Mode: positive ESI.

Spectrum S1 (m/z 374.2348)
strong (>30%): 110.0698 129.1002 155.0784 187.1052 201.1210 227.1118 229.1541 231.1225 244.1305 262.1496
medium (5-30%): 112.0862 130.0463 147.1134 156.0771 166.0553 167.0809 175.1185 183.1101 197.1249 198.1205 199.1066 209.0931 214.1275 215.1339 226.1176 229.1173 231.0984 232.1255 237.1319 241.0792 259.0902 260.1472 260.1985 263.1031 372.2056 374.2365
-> By mass alone: 110.0698 C5H8N3+. Possible markers: 110.0698 (histidine immonium). Retention 96 s.

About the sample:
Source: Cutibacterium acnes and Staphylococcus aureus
Mass spectrometer: maXis
Material: culture supernatant XAD16 extract
Treatment: coculture
Strain: KPA171202 and JE2
Method: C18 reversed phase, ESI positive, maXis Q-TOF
Medium: BHI liquid medium
Setting: anaerobic culture
Dataset: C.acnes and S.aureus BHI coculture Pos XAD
